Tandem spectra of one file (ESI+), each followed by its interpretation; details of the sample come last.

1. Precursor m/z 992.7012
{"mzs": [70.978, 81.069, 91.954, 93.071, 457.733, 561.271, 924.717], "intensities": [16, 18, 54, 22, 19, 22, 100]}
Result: Tentative composition C56H98NO13+. RT 19.2 min. Collision energy 27.5.

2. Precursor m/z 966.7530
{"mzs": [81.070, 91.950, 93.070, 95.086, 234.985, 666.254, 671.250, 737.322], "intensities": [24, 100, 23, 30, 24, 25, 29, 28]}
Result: Tentative composition C63H100NO6+. A better scan would help confirm this. Some main peaks are unassigned, so the spectrum may be mixed. RT 19.1 min. Collision energy 27.5.

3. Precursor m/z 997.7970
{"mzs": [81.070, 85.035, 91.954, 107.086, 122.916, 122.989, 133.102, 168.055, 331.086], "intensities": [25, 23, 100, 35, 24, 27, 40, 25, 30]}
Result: Tentative composition C64H105N2O6+. This ion alone may not settle the call. Some main peaks are unassigned, so the spectrum may be mixed. RT 19.2 min. Collision energy 27.5.

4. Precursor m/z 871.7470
{"mzs": [67.055, 79.054, 81.070, 91.950, 95.086, 109.102, 121.102, 123.117, 135.118, 351.231, 573.483, 574.486, 575.499, 576.497], "intensities": [63, 36, 96, 83, 100, 35, 36, 38, 49, 35, 43, 68, 37, 40], "annotation": ["C5H7+", "C6H7+", "C6H9+", "", "C7H11+", "C8H13+", "C9H13+", "C9H15+", "C10H15+", "", "C32H65N2O6+", "C36H64NO4+", "C32H67N2O6+", "C36H66NO4+"]}
Result: Tentative composition C54H99N2O6+. This ion alone may not settle the call. The spectrum may be mixed. RT 19.2 min. Collision energy 27.5.

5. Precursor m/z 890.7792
{"mzs": [67.055, 71.086, 81.070, 83.086, 91.951, 95.086, 109.102, 121.102, 123.117, 265.253, 575.501, 577.522, 617.515, 692.666], "intensities": [34, 30, 62, 33, 100, 70, 35, 30, 42, 29, 39, 38, 40, 32], "annotation": ["C5H7+", "C5H11+", "C6H9+", "C6H11+", "", "C7H11+", "C8H13+", "C9H13+", "C9H15+", "C18H33O+", "", "C37H69O4+", "C39H69O5+", ""]}
Result: The ion is C55H104NO7+. A better scan would help confirm this. The spectrum may be mixed. RT 19.2 min. Collision energy 27.5.

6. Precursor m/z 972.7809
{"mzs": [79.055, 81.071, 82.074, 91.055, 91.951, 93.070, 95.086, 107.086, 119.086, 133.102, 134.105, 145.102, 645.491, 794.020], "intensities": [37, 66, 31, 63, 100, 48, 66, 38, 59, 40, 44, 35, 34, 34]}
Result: By mass alone: 145.102 C11H13+, 133.102 C10H13+, 119.086 C9H11+, 107.086 C8H11+, 95.086 C7H11+, 93.070 C7H9+, 91.055 C7H7+, 81.071 C6H9+, 79.055 C6H7+. RT 19.2 min. Collision energy 27.5.

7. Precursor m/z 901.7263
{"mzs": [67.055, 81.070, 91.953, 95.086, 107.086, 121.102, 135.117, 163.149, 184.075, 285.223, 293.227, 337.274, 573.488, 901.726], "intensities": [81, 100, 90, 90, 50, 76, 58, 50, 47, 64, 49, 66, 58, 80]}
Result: By mass alone: 163.149 C12H19+, 135.117 C10H15+, 121.102 C9H13+, 107.086 C8H11+, 95.086 C7H11+, 81.070 C6H9+, 67.055 C5H7+. RT 19.2 min. Collision energy 27.5.

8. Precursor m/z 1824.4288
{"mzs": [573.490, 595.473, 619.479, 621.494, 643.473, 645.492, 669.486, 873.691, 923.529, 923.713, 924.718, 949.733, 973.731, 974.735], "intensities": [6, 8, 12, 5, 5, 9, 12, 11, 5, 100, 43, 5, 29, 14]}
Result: Tentative composition C118H192NaO12+. This ion alone may not settle the call. Some main peaks are unassigned, so the spectrum may be mixed. RT 19.3 min. Collision energy 27.5.

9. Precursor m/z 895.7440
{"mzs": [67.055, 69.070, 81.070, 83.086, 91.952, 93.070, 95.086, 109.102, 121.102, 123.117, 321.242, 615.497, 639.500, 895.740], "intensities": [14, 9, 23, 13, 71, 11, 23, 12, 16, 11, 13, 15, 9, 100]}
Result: By mass alone: 123.117 C9H15+, 121.102 C9H13+, 109.102 C8H13+, 95.086 C7H11+, 93.070 C7H9+, 83.086 C6H11+, 81.070 C6H9+, 69.070 C5H9+, 67.055 C5H7+. RT 19.2 min. Collision energy 27.5.

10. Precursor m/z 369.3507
{"mzs": [57.053, 81.070, 95.086, 109.102, 135.117, 147.118, 149.133, 161.134, 175.150, 189.164, 269.903, 318.736, 357.221, 369.352], "intensities": [10, 14, 21, 24, 21, 24, 15, 20, 12, 13, 12, 13, 13, 100], "annotation": ["", "C6H9+", "C7H11+", "C8H13+", "C10H15+", "C11H15+", "C11H17+", "C12H17+", "C13H19+", "C14H21+", "", "", "", "C27H45+ precursor"]}
Result: [M+H-2H2O]+ of C27H48O2; a weak lead is 5-beta-cholestan-3-beta,6-beta-diol, CC(C)CCCC(C)C1CCC2C3CC(O)C4CC(O)CCC4(C)C3CCC12C or something close to it. Likely class: Steroids and steroid derivatives. RT 19.1 min. Collision energy 27.5.
Structure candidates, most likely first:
- Cholestan-3-One, CC(C)CCCC(C)C1CCC2C3CCC4CC(=O)CCC4(C)C3CCC12C as [M+H-H2O]+: 0.14
- 5-beta-cholestan-3-beta,6-beta-diol, CC(C)CCCC(C)C1CCC2C3CC(O)C4CC(O)CCC4(C)C3CCC12C as [M+H-2H2O]+: 0.05
- CC(C)CCCC(C)C1CCC2C3CCC4CC(O)CC(O)C4(C)C3CCC12C as [M+H-2H2O]+: 0.05
- 5alpha-Hydroxycholesterol, CC(C)CCCC(C)C1CCC2C3CCC4(O)CC(O)CCC4(C)C3CCC12C as [M+H-2H2O]+: 0.03
- 5beta-cholestane-3alpha,7alpha-diol, CC(C)CCCC(C)C1CCC2C3C(O)CC4CC(O)CCC4(C)C3CCC12C as [M+H-2H2O]+: 0.03
- other: 0.70

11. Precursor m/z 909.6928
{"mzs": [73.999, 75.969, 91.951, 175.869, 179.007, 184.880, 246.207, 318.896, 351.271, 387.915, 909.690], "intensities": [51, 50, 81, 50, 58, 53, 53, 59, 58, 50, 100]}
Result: Tentative composition C58H94NaO6+. This ion alone may not settle the call. Some main peaks are unassigned, so the spectrum may be mixed. RT 19.1 min. Collision energy 27.5.

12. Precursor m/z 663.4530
{"mzs": [69.995, 91.948, 91.954, 439.204, 495.267, 551.329, 607.384], "intensities": [7, 21, 28, 21, 100, 37, 14], "annotation": ["", "", "", "C26H32O4P+", "C30H40O4P+", "C34H48O4P+", ""]}
Result: [M+H]+ of C42H63O4P; probably Tris(2,4-di-tert-butylphenyl)phosphate, CC(C)(C)c1ccc(OP(=O)(Oc2ccc(C(C)(C)C)cc2C(C)(C)C)Oc2ccc(C(C)(C)C)cc2C(C)(C)C)c(C(C)(C)C)c1 or a near isomer. Likely class: Organic phosphoric acids and derivatives. RT 19.2 min. Collision energy 27.5.
Structure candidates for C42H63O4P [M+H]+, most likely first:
- Tris(2,4-di-tert-butylphenyl)phosphate, CC(C)(C)c1ccc(OP(=O)(Oc2ccc(C(C)(C)C)cc2C(C)(C)C)Oc2ccc(C(C)(C)C)cc2C(C)(C)C)c(C(C)(C)C)c1: 0.48
- tris(3,5-ditert-butylphenyl) phosphate, CC(C)(C)c1cc(OP(=O)(Oc2cc(C(C)(C)C)cc(C(C)(C)C)c2)Oc2cc(C(C)(C)C)cc(C(C)(C)C)c2)cc(C(C)(C)C)c1: 0.04
- other: 0.48

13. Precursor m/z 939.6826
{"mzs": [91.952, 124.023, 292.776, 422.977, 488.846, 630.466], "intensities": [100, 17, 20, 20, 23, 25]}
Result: Tentative composition C59H96KO6+. This ion alone may not settle the call. Some main peaks are unassigned, so the spectrum may be mixed. RT 19.1 min. Collision energy 27.5.

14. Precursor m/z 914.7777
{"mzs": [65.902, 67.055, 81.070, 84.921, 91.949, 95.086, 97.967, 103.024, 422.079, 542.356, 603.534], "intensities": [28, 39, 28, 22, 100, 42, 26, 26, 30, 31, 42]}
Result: By mass alone: 95.086 C7H11+, 81.070 C6H9+, 67.055 C5H7+. The spectrum may be mixed. RT 19.1 min. Collision energy 27.5.

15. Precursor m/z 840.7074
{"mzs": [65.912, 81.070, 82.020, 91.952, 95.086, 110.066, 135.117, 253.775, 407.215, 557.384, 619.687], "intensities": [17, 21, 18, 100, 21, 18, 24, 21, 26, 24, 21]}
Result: Tentative composition C53H94NO6+. Some main peaks are unassigned, so the spectrum may be mixed. RT 19.2 min. Collision energy 27.5.

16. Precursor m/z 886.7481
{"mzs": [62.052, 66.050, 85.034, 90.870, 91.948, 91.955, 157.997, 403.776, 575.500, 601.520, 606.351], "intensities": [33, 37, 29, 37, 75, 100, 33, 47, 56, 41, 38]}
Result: The ion is C55H100NO7+. A better scan would help confirm this. Some main peaks are unassigned, so the spectrum may be mixed. RT 19.1 min. Collision energy 27.5.

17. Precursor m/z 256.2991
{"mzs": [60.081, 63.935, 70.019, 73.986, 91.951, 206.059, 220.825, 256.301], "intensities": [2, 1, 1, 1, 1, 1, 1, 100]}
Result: Tentative composition C17H38N+. RT 19.1 min. Collision energy 27.5.

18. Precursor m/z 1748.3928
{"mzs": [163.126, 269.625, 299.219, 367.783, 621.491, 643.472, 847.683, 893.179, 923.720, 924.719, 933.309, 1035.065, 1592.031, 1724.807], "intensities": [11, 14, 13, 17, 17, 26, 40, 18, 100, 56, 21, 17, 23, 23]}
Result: Tentative composition C112H188NaO12+. This ion alone may not settle the call. Some main peaks are unassigned, so the spectrum may be mixed. RT 19.1 min. Collision energy 27.5.

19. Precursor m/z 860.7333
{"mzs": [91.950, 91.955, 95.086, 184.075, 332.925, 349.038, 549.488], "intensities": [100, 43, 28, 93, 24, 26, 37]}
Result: Tentative composition C50H101NO7P+. The selected precursor is its M+2 isotope peak. RT 19.2 min. Collision energy 27.5.

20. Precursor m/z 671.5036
{"mzs": [67.055, 72.930, 79.054, 81.070, 91.055, 91.953, 93.070, 95.086, 105.070, 119.086, 131.086, 143.935, 147.117, 355.050], "intensities": [31, 19, 44, 26, 54, 100, 27, 21, 38, 56, 30, 19, 22, 25], "annotation": ["C5H7+", "", "C6H7+", "C6H9+", "C7H7+", "", "C7H9+", "C7H11+", "C8H9+", "C9H11+", "C10H11+", "", "C11H15+", ""]}
Result: Tentative composition C45H67O4+. A better scan would help confirm this. RT 19.1 min. Collision energy 27.5.

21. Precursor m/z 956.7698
{"mzs": [67.055, 91.949, 91.955, 93.070, 95.086, 105.070, 107.086, 119.087, 121.101, 131.087, 133.102, 426.725, 541.615, 718.540], "intensities": [42, 100, 75, 43, 38, 40, 36, 41, 41, 44, 47, 35, 37, 36], "annotation": ["C5H7+", "", "", "C7H9+", "C7H11+", "C8H9+", "C8H11+", "C9H11+", "C9H13+", "C10H11+", "C10H13+", "", "", "C46H72NO5+"]}
Result: Tentative composition C62H102NO6+. RT 19.1 min. Collision energy 27.5.

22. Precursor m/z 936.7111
{"mzs": [81.070, 91.055, 91.953, 93.070, 95.086, 119.086, 121.101, 135.117, 165.858, 339.291, 384.317, 625.515, 707.862, 936.711], "intensities": [40, 36, 94, 30, 35, 26, 37, 26, 25, 100, 26, 43, 27, 76], "annotation": ["C6H9+", "C7H7+", "", "C7H9+", "C7H11+", "C9H11+", "C9H13+", "C10H15+", "", "", "", "C39H70NaO4+", "", "C59H95NNaO6+ precursor"]}
Result: Tentative composition C59H95NNaO6+. This ion alone may not settle the call. The spectrum may be mixed. RT 19.1 min. Collision energy 27.5.

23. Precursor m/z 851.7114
{"mzs": [67.055, 69.070, 81.070, 83.086, 91.950, 95.086, 109.102, 121.102, 123.117, 135.118, 261.223, 311.259, 571.472, 851.712], "intensities": [58, 34, 68, 49, 100, 76, 57, 44, 42, 33, 75, 40, 30, 37], "annotation": ["C5H7+", "C5H9+", "C6H9+", "C6H11+", "", "C7H11+", "C8H13+", "C9H13+", "C9H15+", "C10H15+", "C18H29O+", "C19H35O3+", "C37H63O4+", "C55H95O6+ precursor"]}
Result: Tentative composition C55H95O6+. Likely class: Glycerolipids. A better scan would help confirm this. RT 19.3 min. Collision energy 27.5.

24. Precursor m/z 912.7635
{"mzs": [67.055, 78.049, 81.070, 85.102, 91.948, 91.955, 95.086, 123.118, 263.237, 468.317, 599.507, 601.521, 687.783], "intensities": [15, 12, 31, 12, 22, 39, 34, 18, 14, 14, 22, 100, 17], "annotation": ["C5H7+", "", "C6H9+", "C6H13+", "", "", "C7H11+", "C9H15+", "C18H31O+", "", "C39H67O4+", "C39H69O4+", ""]}
Result: Tentative composition C57H102NO7+. RT 19.2 min. Collision energy 27.5.

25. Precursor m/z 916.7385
{"mzs": [67.055, 81.070, 91.054, 91.951, 93.070, 95.086, 109.102, 121.102, 123.117, 147.117, 279.234, 601.524, 603.535, 617.514], "intensities": [62, 73, 32, 100, 39, 62, 34, 53, 33, 33, 40, 56, 50, 52], "annotation": ["C5H7+", "C6H9+", "C7H7+", "", "C7H9+", "C7H11+", "C8H13+", "C9H13+", "C9H15+", "C11H15+", "C18H31O2+", "C39H69O4+", "C39H71O4+", "C39H69O5+"]}
Result: Tentative composition C59H98NO6+. The spectrum may be mixed. RT 19.2 min. Collision energy 27.5.

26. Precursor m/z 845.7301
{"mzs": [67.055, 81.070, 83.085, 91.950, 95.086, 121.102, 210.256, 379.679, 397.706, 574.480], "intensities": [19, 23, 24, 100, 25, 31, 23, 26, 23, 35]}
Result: By mass alone: 121.102 C9H13+, 95.086 C7H11+, 83.085 C6H11+, 81.070 C6H9+, 67.055 C5H7+. RT 19.1 min. Collision energy 27.5.

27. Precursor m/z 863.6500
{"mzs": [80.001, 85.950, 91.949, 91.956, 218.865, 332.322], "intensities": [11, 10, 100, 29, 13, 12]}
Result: Tentative composition C53H92KO6+. This ion alone may not settle the call. Some main peaks are unassigned, so the spectrum may be mixed. RT 19.2 min. Collision energy 27.5.

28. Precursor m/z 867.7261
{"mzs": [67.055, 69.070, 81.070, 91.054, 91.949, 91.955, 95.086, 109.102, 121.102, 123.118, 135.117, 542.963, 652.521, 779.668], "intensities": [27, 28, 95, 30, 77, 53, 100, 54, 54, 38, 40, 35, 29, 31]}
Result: Tentative composition C55H96NO6+. RT 19.3 min. Collision energy 27.5.

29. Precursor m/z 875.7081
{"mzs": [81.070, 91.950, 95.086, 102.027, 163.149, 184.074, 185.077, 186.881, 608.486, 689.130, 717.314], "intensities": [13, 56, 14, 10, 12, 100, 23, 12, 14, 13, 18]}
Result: By mass alone: 163.149 C12H19+, 95.086 C7H11+, 81.070 C6H9+. RT 19.1 min. Collision energy 27.5.

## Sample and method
Species: Mus musculus
MS platform: Thermo Q Exactive Orbitrap
Sample metadata: treatment: dimethyl fumarate; material: blood plasma; medium: control diet; chromatography: Reversed phase; Thermo Acclaim C30 (150 x 2.1mm,3um); diet: ctrl; sample source: Plasma
Study: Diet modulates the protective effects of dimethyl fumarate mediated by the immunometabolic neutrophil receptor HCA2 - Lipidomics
